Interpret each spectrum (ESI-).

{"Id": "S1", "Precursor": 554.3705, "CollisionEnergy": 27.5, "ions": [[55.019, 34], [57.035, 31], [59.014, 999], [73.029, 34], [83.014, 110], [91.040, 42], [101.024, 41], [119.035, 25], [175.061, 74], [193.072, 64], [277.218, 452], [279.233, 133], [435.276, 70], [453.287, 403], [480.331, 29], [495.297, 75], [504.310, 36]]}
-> Candidate ion formulas, none certain: C30H52NO8- (97% of fragment height). Under C30H52NO8-: fragments: 495.297 C27H43O8-, 453.287 C25H41O7-, 435.276 C25H39O6-, 279.233 C18H31O2-, 277.218 C18H29O2-, 193.072 C7H13O6-, 175.061 C7H11O5-, 101.024 C4H5O3-, 91.040 C3H7O3-, 83.014 C4H3O2-, 59.014 C2H3O2-.

{"Id": "S2", "Precursor": 553.0787, "CollisionEnergy": 27.5, "ions": [[59.014, 80, "C2H3O2-"], [65.003, 59, "C4HO-"], [93.034, 46, "C6H5O-"], [109.030, 43, "C6H5O2-"], [119.050, 347], [125.024, 48, "C6H5O3-"], [133.030, 42, "C8H5O2-"], [151.004, 297], [253.014, 82], [267.030, 74], [296.038, 45], [297.043, 67], [319.027, 44], [323.020, 229], [346.011, 61], [347.021, 183], [361.037, 55], [401.067, 449, "C23H13O7-"], [433.024, 44], [443.079, 77], [467.079, 65], [553.079, 999, "precursor"]]}
-> Tentative composition C30H17O11-.

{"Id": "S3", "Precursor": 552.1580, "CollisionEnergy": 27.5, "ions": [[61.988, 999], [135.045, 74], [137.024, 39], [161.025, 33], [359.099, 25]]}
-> Candidate ion formulas, none certain: C21H30NO16- (100% of fragment height).

{"Id": "S4", "Precursor": 552.2869, "CollisionEnergy": 27.5, "ions": [[61.988, 21], [78.959, 70], [277.218, 999, "C18H29O2-"], [502.295, 365]]}
-> Tentatively the lipid LPC 18:3 (C26H48NO7P, [M+Cl]-).

{"Id": "S5", "Precursor": 551.2138, "CollisionEnergy": 27.5, "ions": [[59.014, 182, "C2H3O2-"], [71.014, 107, "C3H3O2-"], [87.009, 91, "C3H3O3-"], [113.024, 117, "C5H5O3-"], [172.053, 266, "C11H8O2-•"], [187.040, 86, "C11H7O3-"], [199.040, 93, "C12H7O3-"], [227.035, 249, "C13H7O4-"], [228.043, 115, "C13H8O4-•"], [283.134, 999, "C18H19O3-"], [301.145, 290, "C18H21O4-"], [309.150, 161, "C20H21O3-"], [311.130, 116, "C19H19O4-"], [327.124, 113, "C19H19O5-"], [327.161, 96, "C20H23O4-"], [329.140, 150, "C19H21O5-"], [345.134, 87, "C19H21O6-"], [345.171, 276, "C20H25O5-"], [371.150, 546, "C21H23O6-"], [387.146, 86, "C21H23O7-"], [431.170, 83, "C23H27O8-"], [551.214, 119, "precursor"]]}
-> C27H35O12-; most likely C27H36O12 as [M-H]-. No structure assigned.

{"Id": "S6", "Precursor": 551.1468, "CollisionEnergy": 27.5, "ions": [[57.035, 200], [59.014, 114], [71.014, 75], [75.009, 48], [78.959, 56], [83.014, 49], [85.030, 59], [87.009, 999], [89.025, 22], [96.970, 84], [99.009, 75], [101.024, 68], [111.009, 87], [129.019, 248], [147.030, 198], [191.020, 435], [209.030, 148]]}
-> By mass alone: 147.030 C5H7O5-, 129.019 C5H5O4-, 111.009 C5H3O3-, 101.024 C4H5O3-, 99.009 C4H3O3-, 87.009 C3H3O3-, 85.030 C4H5O2-, 71.014 C3H3O2-, 59.014 C2H3O2-, 57.035 C3H5O-. Candidate ion formulas, none certain: C29H28O9P- (100% of fragment height); C22H33O12P2- (100% of fragment height).

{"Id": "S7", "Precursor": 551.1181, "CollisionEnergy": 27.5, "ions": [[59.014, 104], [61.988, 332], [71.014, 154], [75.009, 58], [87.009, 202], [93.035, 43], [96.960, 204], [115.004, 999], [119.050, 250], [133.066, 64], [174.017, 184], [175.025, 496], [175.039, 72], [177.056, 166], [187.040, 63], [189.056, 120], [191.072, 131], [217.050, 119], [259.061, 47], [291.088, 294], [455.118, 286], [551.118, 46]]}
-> By mass alone: 115.004 C4H3O4-, 87.009 C3H3O3-, 75.009 C2H3O3-, 71.014 C3H3O2-, 59.014 C2H3O2-.

{"Id": "S8", "Precursor": 551.1051, "CollisionEnergy": 27.5, "ions": [[57.035, 119, "C3H5O-"], [59.014, 102, "C2H3O2-"], [87.009, 65, "C3H3O3-"], [96.960, 999], [98.956, 124], [113.025, 85, "C5H5O3-"], [125.024, 847, "C6H5O3-"], [149.025, 82, "C8H5O3-"], [151.004, 167], [151.039, 71, "C8H7O3-"], [152.012, 108, "C7H4O4-•"], [153.019, 121, "C7H5O4-"], [161.025, 110, "C9H5O3-"], [175.040, 194, "C10H7O3-"], [177.019, 186, "C9H5O4-"], [178.999, 110], [199.041, 124, "C12H7O3-"], [217.051, 106, "C12H9O4-"], [241.051, 75, "C14H9O4-"], [285.041, 454, "C15H9O6-"], [303.051, 334, "C15H11O7-"], [507.114, 353, "C23H23O13- (CO2 lost)"]]}
-> C24H23O15-; most likely C24H24O15 as [M-H]-. No structure assigned.
Chance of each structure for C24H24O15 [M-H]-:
O=C(O)CC(=O)OCC1OC(Oc2cc(O)c3c(c2)OC(c2ccc(O)c(O)c2)C(O)C3=O)C(O)C(O)C1O (in silico) 0.07
O=C(O)CC(=O)OCC1OC(Oc2cc(C3Oc4cc(O)cc(O)c4C(=O)C3O)ccc2O)C(O)C(O)C1O (in silico) 0.03
none of these 0.90

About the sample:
Study organism: Alsophila spinulosa
MS platform: Q Exactive
Project: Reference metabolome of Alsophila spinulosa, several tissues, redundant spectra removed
